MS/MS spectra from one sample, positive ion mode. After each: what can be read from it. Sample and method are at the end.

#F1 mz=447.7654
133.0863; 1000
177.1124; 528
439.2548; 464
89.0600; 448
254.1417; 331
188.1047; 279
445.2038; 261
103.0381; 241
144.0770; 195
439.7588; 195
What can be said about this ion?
Low-mass fragments fit 133.0863 C6H13O3+, 103.0381 C4H7O3+, 89.0600 C4H9O2+. No confident formula. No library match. RT 3.3 min.

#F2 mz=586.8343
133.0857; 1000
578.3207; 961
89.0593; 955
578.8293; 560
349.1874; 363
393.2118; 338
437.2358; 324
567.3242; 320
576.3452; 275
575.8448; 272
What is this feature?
Low-mass fragments fit 89.0593 C4H9O2+. No confident formula. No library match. RT 3.3 min.

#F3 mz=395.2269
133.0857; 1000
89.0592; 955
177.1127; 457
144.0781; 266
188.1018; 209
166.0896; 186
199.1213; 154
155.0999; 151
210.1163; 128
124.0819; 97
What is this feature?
Tentative composition C18H35O9+. This ion alone may not settle the call. (p = 0.51). RT 3.2 min.
Peak formulas, by exact mass: m/z 89.0592 C4H9O2+; m/z 133.0857 C6H13O3+; m/z 177.1127 C8H17O4+

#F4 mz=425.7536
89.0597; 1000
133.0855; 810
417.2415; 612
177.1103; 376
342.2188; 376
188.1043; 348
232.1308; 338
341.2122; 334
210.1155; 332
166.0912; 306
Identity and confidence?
Low-mass fragments fit 89.0597 C4H9O2+. No confident formula. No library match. RT 3.3 min.

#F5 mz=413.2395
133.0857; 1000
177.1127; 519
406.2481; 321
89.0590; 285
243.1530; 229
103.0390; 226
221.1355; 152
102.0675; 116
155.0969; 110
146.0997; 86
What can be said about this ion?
Probably not a sample metabolite as such: magnesium adduct ion, MgC15H39N3O6S+. (p = 0.61). RT 3.3 min.

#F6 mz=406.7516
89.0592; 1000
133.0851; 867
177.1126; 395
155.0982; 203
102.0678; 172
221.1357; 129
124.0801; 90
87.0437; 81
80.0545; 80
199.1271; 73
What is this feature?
Low-mass fragments fit 89.0592 C4H9O2+, 87.0437 C4H7O2+. No confident formula. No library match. RT 3.3 min.

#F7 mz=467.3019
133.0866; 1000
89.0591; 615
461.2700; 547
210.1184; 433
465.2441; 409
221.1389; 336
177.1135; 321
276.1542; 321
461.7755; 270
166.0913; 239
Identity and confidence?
Tentative composition C26H43O7+. This scan alone may not settle the call. RT 3.4 min.

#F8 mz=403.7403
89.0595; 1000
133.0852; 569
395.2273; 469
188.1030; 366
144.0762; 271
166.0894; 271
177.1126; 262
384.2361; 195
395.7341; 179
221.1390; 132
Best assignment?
Low-mass fragments fit 144.0762 C5H10N3O2+, 89.0595 C4H9O2+. No confident formula. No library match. RT 3.2 min.

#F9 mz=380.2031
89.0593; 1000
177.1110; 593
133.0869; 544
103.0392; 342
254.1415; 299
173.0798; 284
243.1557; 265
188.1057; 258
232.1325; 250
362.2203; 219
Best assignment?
Low-mass fragments fit 103.0392 C4H7O3+, 89.0593 C4H9O2+. No confident formula. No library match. RT 3.2 min.

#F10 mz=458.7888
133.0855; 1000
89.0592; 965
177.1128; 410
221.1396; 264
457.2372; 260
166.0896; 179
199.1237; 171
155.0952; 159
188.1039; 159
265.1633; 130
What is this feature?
Low-mass fragments fit 89.0592 C4H9O2+. No confident formula. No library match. RT 3.4 min.

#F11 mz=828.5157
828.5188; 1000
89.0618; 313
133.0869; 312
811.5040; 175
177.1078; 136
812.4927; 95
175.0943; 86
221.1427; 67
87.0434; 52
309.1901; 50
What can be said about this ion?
Tentative composition C36H78NO19+. This scan alone may not settle the call. RT 3.3 min.

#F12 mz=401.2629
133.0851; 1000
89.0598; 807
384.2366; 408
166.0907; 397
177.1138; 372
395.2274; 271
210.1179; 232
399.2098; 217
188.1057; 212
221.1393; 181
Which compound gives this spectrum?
Tentative composition C20H37N2O6+. This scan alone may not settle the call. (p = 0.77). RT 3.2 min.
Peak formulas, by exact mass: m/z 89.0598 C4H9O2+; m/z 133.0851 C6H13O3+; m/z 177.1138 C11H15NO+•; m/z 188.1057 C12H14NO+; m/z 221.1393 C10H21O5+ (C10H16N2O lost); m/z 384.2366 C20H34NO6+ (NH3 lost)

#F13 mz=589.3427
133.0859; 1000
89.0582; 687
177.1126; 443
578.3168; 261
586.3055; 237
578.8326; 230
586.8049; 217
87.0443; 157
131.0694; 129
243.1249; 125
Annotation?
Composition C26H53O14+; not identified further. This scan alone may not settle the call. RT 3.3 min.

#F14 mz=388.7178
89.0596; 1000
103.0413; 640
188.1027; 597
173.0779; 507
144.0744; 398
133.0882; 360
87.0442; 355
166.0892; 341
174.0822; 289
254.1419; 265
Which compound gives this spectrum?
Low-mass fragments fit 89.0596 C4H9O2+, 87.0442 C4H7O2+. No confident formula. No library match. RT 3.2 min.

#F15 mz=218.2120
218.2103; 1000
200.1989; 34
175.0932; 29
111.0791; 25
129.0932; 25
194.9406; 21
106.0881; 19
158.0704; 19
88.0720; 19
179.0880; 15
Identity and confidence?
Tentative composition C12H28NO2+. RT 3.3 min.

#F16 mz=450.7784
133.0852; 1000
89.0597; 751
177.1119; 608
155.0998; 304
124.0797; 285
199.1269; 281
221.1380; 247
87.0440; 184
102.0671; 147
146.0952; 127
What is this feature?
Low-mass fragments fit 89.0597 C4H9O2+, 87.0440 C4H7O2+. No confident formula. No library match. RT 3.4 min.

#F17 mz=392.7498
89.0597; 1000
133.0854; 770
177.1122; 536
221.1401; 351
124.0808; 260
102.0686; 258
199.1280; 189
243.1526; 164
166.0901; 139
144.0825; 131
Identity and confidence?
Low-mass fragments fit 89.0597 C4H9O2+. No confident formula. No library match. RT 3.2 min.

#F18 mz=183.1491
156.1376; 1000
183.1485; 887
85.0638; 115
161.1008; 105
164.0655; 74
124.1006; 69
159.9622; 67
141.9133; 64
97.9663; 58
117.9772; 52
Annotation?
Ion C10H19N2O+, likely [M+H]+ of C10H18N2O; structure open. (p = 0.75). RT 3.3 min.
Peak formulas, by exact mass: m/z 85.0638 C5H9O+ (C5H10N2 lost); m/z 156.1376 C9H18NO+ (HCN lost); m/z 183.1485 C10H19N2O+ (precursor)

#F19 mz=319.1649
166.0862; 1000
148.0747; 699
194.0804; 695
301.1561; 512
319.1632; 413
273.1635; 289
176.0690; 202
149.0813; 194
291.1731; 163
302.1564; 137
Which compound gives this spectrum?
Ion C17H23N2O4+, likely [M+H]+ of C17H22N2O4; structure open. This scan alone may not settle the call. (p = 0.79). RT 3.4 min.
Peak formulas, by exact mass: m/z 148.0747 C9H10NO+ (C8H13NO3 lost); m/z 149.0813 C6H13O4+ (C11H10N2 lost); m/z 166.0862 C9H12NO2+ (C8H11NO2 lost); m/z 194.0804 C10H12NO3+ (C7H11NO lost); m/z 319.1632 C17H23N2O4+ (precursor)

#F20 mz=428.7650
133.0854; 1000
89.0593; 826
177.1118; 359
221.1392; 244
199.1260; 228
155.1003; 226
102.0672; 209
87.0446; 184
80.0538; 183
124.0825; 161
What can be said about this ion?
Low-mass fragments fit 89.0593 C4H9O2+, 87.0446 C4H7O2+. No confident formula. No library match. RT 3.3 min.

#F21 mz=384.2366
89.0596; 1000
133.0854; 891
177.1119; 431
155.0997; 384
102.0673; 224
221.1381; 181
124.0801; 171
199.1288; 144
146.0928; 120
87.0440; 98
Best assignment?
Tentative composition C20H34NO6+. This scan alone may not settle the call. (p = 0.83). RT 3.2 min.
Peak formulas, by exact mass: m/z 87.0440 C4H7O2+; m/z 89.0596 C4H9O2+; m/z 133.0854 C6H13O3+; m/z 177.1119 C8H17O4+; m/z 221.1381 C10H21O5+ (C10H13NO lost)

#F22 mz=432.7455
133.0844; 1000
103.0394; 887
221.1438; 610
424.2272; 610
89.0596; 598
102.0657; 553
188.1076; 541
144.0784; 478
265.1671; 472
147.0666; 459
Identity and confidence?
Low-mass fragments fit 103.0394 C4H7O3+, 89.0596 C4H9O2+. No confident formula. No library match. RT 3.3 min.

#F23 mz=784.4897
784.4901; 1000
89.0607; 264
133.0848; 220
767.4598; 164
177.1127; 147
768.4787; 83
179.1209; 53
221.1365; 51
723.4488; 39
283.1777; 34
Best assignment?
Tentative composition C34H74NO18+. Class: Organooxygen compounds. (p = 0.75). RT 3.2 min.
Peak formulas, by exact mass: m/z 133.0848 C6H13O3+; m/z 177.1127 C8H17O4+; m/z 221.1365 C10H21O5+; m/z 283.1777 C15H25NO4+•; m/z 767.4598 C34H71O18+ (NH3 lost); m/z 784.4901 C34H74NO18+ (precursor)

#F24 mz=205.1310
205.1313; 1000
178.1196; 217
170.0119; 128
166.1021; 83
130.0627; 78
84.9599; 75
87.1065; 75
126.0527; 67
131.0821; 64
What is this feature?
Composition C10H18N2NaO+; not identified further. This scan alone may not settle the call. RT 3.2 min.

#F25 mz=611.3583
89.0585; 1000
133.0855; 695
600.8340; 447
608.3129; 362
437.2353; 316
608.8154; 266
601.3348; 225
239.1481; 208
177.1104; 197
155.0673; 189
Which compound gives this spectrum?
Tentative composition C34H52NaO8+. This scan alone may not settle the call. (p = 0.55). RT 3.4 min.
Peak formulas, by exact mass: m/z 155.0673 C6H12NaO3+; m/z 239.1481 C10H23O6+

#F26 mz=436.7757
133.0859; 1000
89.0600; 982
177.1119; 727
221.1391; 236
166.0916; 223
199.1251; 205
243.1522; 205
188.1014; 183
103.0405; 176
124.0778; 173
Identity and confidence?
Low-mass fragments fit 133.0859 C6H13O3+, 89.0600 C4H9O2+. No confident formula. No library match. RT 3.3 min.

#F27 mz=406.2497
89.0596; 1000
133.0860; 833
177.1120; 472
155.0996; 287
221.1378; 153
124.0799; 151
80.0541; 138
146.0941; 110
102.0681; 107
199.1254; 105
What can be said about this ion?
Low-mass fragments fit 133.0860 C6H13O3+, 89.0596 C4H9O2+. No confident formula. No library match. RT 3.3 min.

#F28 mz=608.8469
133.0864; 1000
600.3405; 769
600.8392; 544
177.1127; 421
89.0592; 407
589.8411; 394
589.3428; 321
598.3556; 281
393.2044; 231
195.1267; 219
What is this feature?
Low-mass fragments fit 133.0864 C6H13O3+, 89.0592 C4H9O2+. No confident formula. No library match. RT 3.3 min.

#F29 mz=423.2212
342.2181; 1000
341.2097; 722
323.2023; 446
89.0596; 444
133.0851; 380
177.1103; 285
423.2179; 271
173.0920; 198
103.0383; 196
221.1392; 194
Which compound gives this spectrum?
Low-mass fragments fit 103.0383 C4H7O3+, 89.0596 C4H9O2+. No confident formula. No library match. RT 3.3 min.

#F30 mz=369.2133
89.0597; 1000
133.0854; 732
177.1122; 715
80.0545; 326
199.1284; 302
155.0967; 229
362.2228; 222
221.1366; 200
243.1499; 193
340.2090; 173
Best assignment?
Probably not a sample metabolite as such: magnesium adduct ion, MgC15H36NO5Cl+. (p = 0.52). RT 3.2 min.

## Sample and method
Sample origin: Homo sapiens
Instrument: maXis
Study design: Untargeted LC-MS/MS metabolomics of fecal swab samples from a large citizen-science human gut cohort.
Run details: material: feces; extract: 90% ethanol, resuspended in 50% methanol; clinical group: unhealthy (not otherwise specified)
Title: AmericanGut3K dataset
Keywords: Fecal
Accession: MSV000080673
